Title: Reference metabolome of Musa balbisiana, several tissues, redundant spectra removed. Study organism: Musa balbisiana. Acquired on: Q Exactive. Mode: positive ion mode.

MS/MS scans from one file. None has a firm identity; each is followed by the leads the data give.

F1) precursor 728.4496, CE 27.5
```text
60.0816   6 C3H10N+
86.0971   30 C5H12N+
125.0000   20 C2H6O4P+
184.0734   100 C5H15NO4P+
728.4500   7 precursor
```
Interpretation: Tentatively the lipid PS 32:4 (C38H66NO10P, [M+H]+).

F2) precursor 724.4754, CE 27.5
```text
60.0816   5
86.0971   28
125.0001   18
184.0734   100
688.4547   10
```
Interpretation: Ranked ion formulas (unconfirmed): C36H71NO11P+ (80% of fragment height). If C36H71NO11P+: main product ions: 688.4547 C36H67NO9P+, 184.0734 C5H15NO4P+, 125.0001 C2H6O4P+, 86.0971 C5H12N+, 60.0816 C3H10N+.

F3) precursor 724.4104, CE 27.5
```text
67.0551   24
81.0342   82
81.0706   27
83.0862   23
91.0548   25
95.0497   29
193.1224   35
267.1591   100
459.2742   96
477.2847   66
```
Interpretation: By mass alone: 95.0497 C6H7O+, 91.0548 C7H7+, 83.0862 C6H11+, 81.0706 C6H9+, 81.0342 C5H5O+.

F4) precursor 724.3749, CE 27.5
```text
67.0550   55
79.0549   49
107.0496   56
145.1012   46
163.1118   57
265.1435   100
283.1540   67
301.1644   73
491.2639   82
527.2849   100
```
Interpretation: By mass alone: 163.1118 C11H15O+, 145.1012 C11H13+, 107.0496 C7H7O+, 79.0549 C6H7+.

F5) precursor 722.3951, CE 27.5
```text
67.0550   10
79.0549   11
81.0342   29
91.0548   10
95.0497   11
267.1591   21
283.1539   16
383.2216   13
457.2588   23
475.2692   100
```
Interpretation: Tentative composition C34H60NO15+. Some main peaks are unassigned, so the spectrum may be mixed.

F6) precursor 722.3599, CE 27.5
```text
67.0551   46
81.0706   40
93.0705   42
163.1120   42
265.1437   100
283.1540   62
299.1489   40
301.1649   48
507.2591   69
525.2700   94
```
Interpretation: Ranked ion formulas (unconfirmed): C33H56NO16+ (88% of fragment height). Top candidate: [M+NH4]+ of C33H52O16. If C33H56NO16+: assigned ions: 525.2700 C27H41O10+, 301.1649 C15H25O6+, 299.1489 C15H23O6+, 283.1540 C15H23O5+, 265.1437 C15H21O4+, 163.1120 C11H15O+, 93.0705 C7H9+, 81.0706 C6H9+, 67.0551 C5H7+.

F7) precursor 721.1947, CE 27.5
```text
91.0549   4 C7H7+
109.0288   3 C6H5O2+
119.0495   4 C8H7O+
127.0392   3 C6H7O3+
147.0441   16 C9H7O2+
169.0262   5 C9H6NaO2+
209.0421   15 C8H10NaO5+
299.1487   5 C15H23O6+
433.1105   10 C19H22NaO10+
721.1945   100 precursor
```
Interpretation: Tentatively CC(=O)OCC1OC(OC2(COC(C)=O)OC(COC(C)=O)C(O)C2OC(=O)C=Cc2ccc(O)cc2)C(OC(C)=O)C(OC(C)=O)C1O or a related isomer (C31H38O18, [M+Na]+). Likely class: Carboxylic acids and derivatives.
Possible structures for C31H38O18 [M+Na]+ (probability): CC(=O)OCC1OC(OC2(COC(C)=O)OC(COC(C)=O)C(O)C2OC(=O)C=Cc2ccc(O)cc2)C(OC(C)=O)C(OC(C)=O)C1O, p=0.06; CC(=O)OCC1OC(OC2(CO)OC(COC(C)=O)C(OC(C)=O)C2OC(=O)C=Cc2ccc(O)cc2)C(O)C(OC(C)=O)C1OC(C)=O, p=0.05; not listed, p=0.89

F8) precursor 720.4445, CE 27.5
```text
60.0816   6 C3H10N+
86.0970   28 C5H12N+
125.0000   19 C2H6O4P+
184.0734   100 C5H15NO4P+
720.4445   9 precursor
```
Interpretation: Likely the lipid PC 28:3;O3 (C36H66NO11P, [M+H]+).

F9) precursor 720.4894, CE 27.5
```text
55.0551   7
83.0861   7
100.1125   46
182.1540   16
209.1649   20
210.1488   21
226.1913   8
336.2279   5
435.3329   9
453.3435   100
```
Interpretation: By mass alone: 100.1125 C6H14N+, 83.0861 C6H11+.

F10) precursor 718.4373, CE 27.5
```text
67.0551   100 C5H7+
79.0549   28 C6H7+
81.0705   49 C6H9+
91.0548   29 C7H7+
93.0705   30 C7H9+
105.0702   22 C8H9+
107.0860   23 C8H11+
109.1016   75 C8H13+
229.1436   63 C12H21O4+
423.2745   70 C24H39O6+
```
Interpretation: Likely formula C36H60O13 ([M+NH4]+, ion C36H64NO13+).

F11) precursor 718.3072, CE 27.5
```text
131.0493   32 C9H7O+
137.0598   100 C8H9O2+
161.0599   38 C10H9O2+
163.0755   31 C10H11O2+
167.0705   55 C9H11O3+
179.0705   31 C10H11O3+
180.0781   31 C10H12O3+•
193.0862   42 C11H13O3+
332.1493   89 C18H22NO5+
556.2549   62 C30H38NO9+ (C6H10O5 lost)
```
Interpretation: Tentative composition C36H48NO14+.

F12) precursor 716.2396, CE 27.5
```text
81.0341   11 C5H5O+
97.0289   5 C5H5O2+
109.0288   41 C6H5O2+
119.0494   15 C8H7O+
127.0391   24 C6H7O3+
147.0440   100 C9H7O2+
169.0495   20 C8H9O4+
273.0757   5 C15H13O5+
315.0861   15 C17H15O6+
393.1177   6 C19H21O9+
```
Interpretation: Likely formula C31H38O18 ([M+NH4]+, ion C31H42NO18+). Likely class: Carboxylic acids and derivatives.
Possible structures for C31H38O18 [M+NH4]+ (probability): CC(=O)OCC1OC(OC2(COC(C)=O)OC(COC(=O)C=Cc3ccc(O)cc3)C(OC(C)=O)C2O)C(O)C(OC(C)=O)C1OC(C)=O, p=0.05; CC(=O)OCC1OC(OC2(COC(C)=O)OC(COC(C)=O)C(OC(C)=O)C2OC(=O)C=Cc2ccc(O)cc2)C(OC(C)=O)C(O)C1O, p=0.05; CC(=O)OCC1OC(OC2(COC(C)=O)OC(COC(C)=O)C(O)C2OC(=O)C=Cc2ccc(O)cc2)C(OC(C)=O)C(OC(C)=O)C1O, p=0.04; not listed, p=0.86

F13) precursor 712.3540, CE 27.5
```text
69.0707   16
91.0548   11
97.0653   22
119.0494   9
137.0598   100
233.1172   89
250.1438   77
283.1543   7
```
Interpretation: Ranked ion formulas (unconfirmed): C35H54NO14+ (87% of fragment height). Top candidate: [M+NH4]+ of C35H50O14. If C35H54NO14+: peaks explained: 283.1543 C15H23O5+, 250.1438 C14H20NO3+, 233.1172 C14H17O3+, 137.0598 C8H9O2+, 119.0494 C8H7O+, 97.0653 C6H9O+, 91.0548 C7H7+, 69.0707 C5H9+.

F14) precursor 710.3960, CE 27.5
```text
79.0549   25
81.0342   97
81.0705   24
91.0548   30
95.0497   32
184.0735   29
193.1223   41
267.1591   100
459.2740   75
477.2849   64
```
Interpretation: By mass alone: 95.0497 C6H7O+, 91.0548 C7H7+, 81.0705 C6H9+, 81.0342 C5H5O+, 79.0549 C6H7+.

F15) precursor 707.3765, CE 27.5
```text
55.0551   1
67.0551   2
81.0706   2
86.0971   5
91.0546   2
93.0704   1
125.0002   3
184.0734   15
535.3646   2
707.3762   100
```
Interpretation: By mass alone: 93.0704 C7H9+, 91.0546 C7H7+, 86.0971 C5H12N+, 81.0706 C6H9+.

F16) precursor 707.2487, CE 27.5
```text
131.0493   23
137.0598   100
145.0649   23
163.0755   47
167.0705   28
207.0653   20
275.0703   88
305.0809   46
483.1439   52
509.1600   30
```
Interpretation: Ranked ion formulas (unconfirmed): C41H39O11+ (100% of fragment height). Top candidate: [M+H]+ of C41H38O11. If C41H39O11+: assigned ions: 509.1600 C31H25O7+, 483.1439 C29H23O7+, 305.0809 C19H13O4+, 275.0703 C18H11O3+, 207.0653 C11H11O4+, 167.0705 C9H11O3+, 163.0755 C10H11O2+, 145.0649 C10H9O+, 137.0598 C8H9O2+, 131.0493 C9H7O+.

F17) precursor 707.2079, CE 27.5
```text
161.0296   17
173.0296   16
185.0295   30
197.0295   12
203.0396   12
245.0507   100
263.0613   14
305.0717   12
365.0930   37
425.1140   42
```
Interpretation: Ranked ion formulas (unconfirmed): C35H35N2O14+ (88% of fragment height).

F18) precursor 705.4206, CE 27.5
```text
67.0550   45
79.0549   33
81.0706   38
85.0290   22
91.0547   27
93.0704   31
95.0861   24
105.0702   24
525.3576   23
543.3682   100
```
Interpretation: Losses from the precursor: C6H10O5 to 543.3682, C6H12O6 to 525.3576. By mass alone: 105.0702 C8H9+, 95.0861 C7H11+, 93.0704 C7H9+, 91.0547 C7H7+, 85.0290 C4H5O2+, 81.0706 C6H9+, 79.0549 C6H7+.

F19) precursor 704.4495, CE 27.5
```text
60.0816   6 C3H10N+
86.0971   34 C5H12N+
125.0000   21 C2H6O4P+
184.0734   100 C5H15NO4P+
704.4493   20 precursor
```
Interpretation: Tentatively the lipid PC 28:3;O2 (C36H66NO10P, [M+H]+).

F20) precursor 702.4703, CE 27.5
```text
60.0817   7 C3H10N+
86.0971   29 C5H12N+
125.0001   21 C2H6O4P+
184.0734   100 C5H15NO4P+
702.4808   13
```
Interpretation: Tentative composition C37H69NO9P+.

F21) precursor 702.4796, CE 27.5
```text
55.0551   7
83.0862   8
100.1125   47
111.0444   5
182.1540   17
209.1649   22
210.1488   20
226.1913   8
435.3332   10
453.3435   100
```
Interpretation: By mass alone: 100.1125 C6H14N+, 83.0862 C6H11+.

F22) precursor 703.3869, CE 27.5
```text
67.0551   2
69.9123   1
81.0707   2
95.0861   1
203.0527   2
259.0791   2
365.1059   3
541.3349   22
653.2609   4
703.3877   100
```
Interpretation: Losses from the precursor: C6H10O5 to 541.3349. By mass alone: 95.0861 C7H11+, 81.0707 C6H9+.

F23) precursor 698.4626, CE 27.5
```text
67.0551   22 C5H7+
79.0550   17 C6H7+
81.0342   17 C5H5O+
81.0706   19 C6H9+
91.0549   19 C7H7+
93.0705   18 C7H9+
95.0861   14 C7H11+
105.0703   11 C8H9+
137.0598   20 C8H9O2+
698.4628   100 precursor
```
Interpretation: Tentative composition C41H64NO8+.

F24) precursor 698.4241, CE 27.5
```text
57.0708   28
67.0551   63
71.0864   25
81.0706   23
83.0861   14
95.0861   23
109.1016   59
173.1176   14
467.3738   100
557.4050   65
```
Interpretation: Losses from the precursor: C2H8NO4P to 557.4050. By mass alone: 173.1176 C9H17O3+, 109.1016 C8H13+, 95.0861 C7H11+, 83.0861 C6H11+, 81.0706 C6H9+.

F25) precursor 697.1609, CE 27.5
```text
69.0343   4 C4H5O+
71.0499   6 C4H7O+
85.0291   11 C4H5O2+
127.0392   5 C6H7O3+
303.0499   100 C15H11O7+
```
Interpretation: Tentatively Quercetin 3-(6''-malonylneohesperidoside), CC1OC(OC2C(Oc3c(-c4ccc(O)c(O)c4)oc4cc(O)cc(O)c4c3=O)OC(COC(=O)CC(=O)O)C(O)C2O)C(O)C(O)C1O or a related isomer (C30H32O19, [M+H]+). Likely class: Flavonoids.
Possible structures for C30H32O19 [M+H]+ (probability): CC1OC(Oc2cc(O)c3c(=O)c(OC4OC(COC(=O)CC(=O)O)C(O)C(O)C4O)c(-c4ccc(O)c(O)c4)oc3c2)C(O)C(O)C1O, p=0.30; Quercetin 3-(6''-malonylneohesperidoside), CC1OC(OC2C(Oc3c(-c4ccc(O)c(O)c4)oc4cc(O)cc(O)c4c3=O)OC(COC(=O)CC(=O)O)C(O)C2O)C(O)C(O)C1O, p=0.24; not listed, p=0.46

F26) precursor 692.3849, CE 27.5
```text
79.0549   36 C6H7+
81.0342   87 C5H5O+
81.0706   43 C6H9+
85.0291   43 C4H5O2+
91.0548   43 C7H7+
193.1223   61 C12H17O2+
211.1329   99 C12H19O3+
267.1592   45 C15H23O4+
285.1696   100 C15H25O5+
495.2957   89 C27H43O8+ (C6H15NO6 lost)
```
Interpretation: Tentatively the lipid MGDG 24:4;O4 (C33H54O14, [M+NH4]+).

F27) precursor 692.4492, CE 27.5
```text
60.0817   6 C3H10N+
86.0971   29 C5H12N+
125.0001   19 C2H6O4P+
184.0734   100 C5H15NO4P+
692.4501   8 precursor
```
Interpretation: Tentative composition C35H67NO10P+.

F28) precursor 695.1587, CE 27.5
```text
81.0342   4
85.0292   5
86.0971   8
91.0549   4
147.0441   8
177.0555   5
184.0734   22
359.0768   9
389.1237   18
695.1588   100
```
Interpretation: By mass alone: 91.0549 C7H7+, 86.0971 C5H12N+, 85.0292 C4H5O2+, 81.0342 C5H5O+.

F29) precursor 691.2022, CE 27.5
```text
89.0391   7 C7H5+
117.0338   21 C8H5O+
145.0284   50 C9H5O2+
149.0598   7 C9H9O2+
177.0547   100 C10H9O3+
494.2835   5
```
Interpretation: Likely formula C36H34O14 ([M+H]+, ion C36H35O14+).

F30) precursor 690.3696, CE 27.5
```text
117.0338   20 C8H5O+
135.1170   16 C10H15+
145.0285   46 C9H5O2+
163.1118   20 C11H15O+
177.0547   100 C10H9O3+
227.1278   23 C12H19O4+
283.1540   25 C15H23O5+
285.1696   21 C15H25O5+
475.2693   14
493.2798   43 C27H41O8+ (C6H15NO6 lost)
```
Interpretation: Likely formula C33H52O14 ([M+NH4]+, ion C33H56NO14+).

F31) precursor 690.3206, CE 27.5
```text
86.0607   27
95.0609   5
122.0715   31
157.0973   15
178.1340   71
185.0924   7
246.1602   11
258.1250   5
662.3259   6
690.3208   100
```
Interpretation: Ranked ion formulas (unconfirmed): C30H44N9O10+ (97% of fragment height). By mass alone: 157.0973 C7H13N2O2+, 122.0715 C6H8N3+, 95.0609 C5H7N2+, 86.0607 C4H8NO+.

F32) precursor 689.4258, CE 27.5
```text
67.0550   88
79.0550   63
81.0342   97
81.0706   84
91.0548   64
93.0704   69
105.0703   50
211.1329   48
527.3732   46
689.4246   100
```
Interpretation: Losses from the precursor: C6H10O5 to 527.3732. By mass alone: 105.0703 C8H9+, 93.0704 C7H9+, 91.0548 C7H7+, 81.0706 C6H9+, 81.0342 C5H5O+, 79.0550 C6H7+.

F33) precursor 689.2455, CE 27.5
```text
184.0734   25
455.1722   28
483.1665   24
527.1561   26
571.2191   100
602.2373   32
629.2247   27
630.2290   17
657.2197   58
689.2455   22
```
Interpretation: Ranked ion formulas (unconfirmed): C35H37N4O11+ (95% of fragment height). Losses from the precursor: CH4O to 657.2197, C2H4O2 to 629.2247.

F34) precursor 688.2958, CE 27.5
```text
107.0496   73 C7H7O+
133.0649   54 C9H9O+
161.0598   34 C10H9O2+
167.0705   70 C9H11O3+
179.0705   27 C10H11O3+
180.0782   33 C10H12O3+•
193.0861   71 C11H13O3+
315.1225   29 C18H19O5+
332.1492   100 C18H22NO5+
526.2446   47 C29H36NO8+ (C6H10O5 lost)
```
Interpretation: Tentative composition C35H46NO13+.
